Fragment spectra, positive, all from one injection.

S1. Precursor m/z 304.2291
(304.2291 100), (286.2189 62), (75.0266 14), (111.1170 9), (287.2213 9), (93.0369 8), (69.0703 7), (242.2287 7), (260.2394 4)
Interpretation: Losses from the precursor: H2O to 286.2189. Candidate ion formulas, none certain: C16H34NO2S+ (score 0.60, explains 72%). If right, neutral C16H33NO2S, [M+H]+. Assuming C16H34NO2S+: assigned ions: 286.2189 C16H32NOS+, 260.2394 C15H34NS+, 111.1170 C8H15+, 93.0369 C3H9OS+, 75.0266 C3H7S+, 69.0703 C5H9+. Observed at 743 s.

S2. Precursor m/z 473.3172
(361.1913 100) "C21H30O3P+ (loss of C8H16)", (305.1296 42) "C17H22O3P+ (loss of C12H24)", (362.1944 16), (114.0913 6), (417.2543 6) "C25H38O3P+ (loss of C4H8)", (291.6810 4), (131.1284 4)
Interpretation: C29H46O3P+; most likely C29H45O3P as [M+H]+. No structure assigned. Class: Benzene and substituted derivatives. Estimated probability 0.76. Observed at 746 s.
Chance of each structure for C29H45O3P [M+H]+: 0.30 bis(2,4-ditert-butylphenyl) methyl phosphite, COP(Oc1ccc(C(C)(C)C)cc1C(C)(C)C)Oc1ccc(C(C)(C)C)cc1C(C)(C)C; 0.16 CC(C)(C)c1ccc(OP(C)(=O)Oc2ccc(C(C)(C)C)cc2C(C)(C)C)c(C(C)(C)C)c1; 0.54 other

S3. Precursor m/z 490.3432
(361.1907 100) "C21H30O3P+ (loss of C8H19N)", (417.2547 33) "C25H38O3P+ (loss of C4H11N)", (362.1938 11), (418.2552 7), (305.1282 5) "C17H22O3P+ (loss of C12H27N)", (245.2892 4)
Interpretation: Best ion formula, uncertain: C29H49NO3P+. Estimated probability 0.52. Observed at 746 s.
Chance of each structure for C29H45O3P [M+NH4]+: 0.24 CC(C)(C)c1ccc(OP(C)(=O)Oc2ccc(C(C)(C)C)cc2C(C)(C)C)c(C(C)(C)C)c1; 0.07 bis(2,4-ditert-butylphenyl) methyl phosphite, COP(Oc1ccc(C(C)(C)C)cc1C(C)(C)C)Oc1ccc(C(C)(C)C)cc1C(C)(C)C; 0.69 other

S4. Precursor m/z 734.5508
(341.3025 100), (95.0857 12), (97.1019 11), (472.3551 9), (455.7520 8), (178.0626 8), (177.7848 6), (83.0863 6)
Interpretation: Low-mass fragments fit 97.1019 C7H13+, 95.0857 C7H11+. Observed at 747 s.

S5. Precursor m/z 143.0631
(143.0633 100) "C6H11N2S+ (precursor)", (69.0452 50) "C3H5N2+ (loss of C3H6S)", (75.0266 19) "C3H7S+ (loss of C3H4N2)", (115.8430 5), (93.0371 5), (87.9560 4), (132.0605 4), (56.8920 3)
Interpretation: C6H11N2S+; most likely C6H10N2S as [M+H]+. No structure assigned. This scan alone may not settle the call. Estimated probability 0.81. Observed at 748 s.
Chance of each structure for C6H10N2S [M+H]+: 0.43 3-imidazol-1-ylpropane-1-thiol, SCCCn1ccnc1; 0.03 1-imidazol-1-ylpropane-2-thiol, CC(S)Cn1ccnc1; 0.54 other

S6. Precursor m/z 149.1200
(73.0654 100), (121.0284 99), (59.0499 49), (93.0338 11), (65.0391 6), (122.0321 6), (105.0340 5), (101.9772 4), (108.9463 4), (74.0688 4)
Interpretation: No annotation. Observed at 749 s.

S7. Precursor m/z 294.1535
(157.0490 100) "C7H9O4+ (loss of C5H15NO3)", (129.0179 18) "C5H5O4+ (loss of C7H19NO3)", (115.0392 18) "C5H7O3+ (loss of C7H17NO4)"
Interpretation: [M+NH4]+ of C12H20O7, probably Triethyl citrate, CCOC(=O)CC(O)(CC(=O)OCC)C(=O)OCC. Class: Carboxylic acids and derivatives. Estimated probability 0.87. Observed at 750 s.
Chance of each structure for C12H20O7 [M+NH4]+: 0.87 Triethyl citrate, CCOC(=O)CC(O)(CC(=O)OCC)C(=O)OCC; 0.13 other

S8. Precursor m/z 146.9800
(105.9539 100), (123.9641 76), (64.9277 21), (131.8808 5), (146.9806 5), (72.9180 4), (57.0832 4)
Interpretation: Reads as inorganic or metal-containing ion. Estimated probability 0.80. Observed at 752 s.

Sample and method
The study covers: Bacteria, Fungi
Acquired on: Q Exactive Plus
Preparation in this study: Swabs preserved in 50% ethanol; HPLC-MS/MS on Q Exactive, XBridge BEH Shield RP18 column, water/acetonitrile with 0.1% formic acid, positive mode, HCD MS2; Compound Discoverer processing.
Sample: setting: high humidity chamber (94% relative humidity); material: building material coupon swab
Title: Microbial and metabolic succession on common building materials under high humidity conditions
Keywords: metabolomics, built environment
Repository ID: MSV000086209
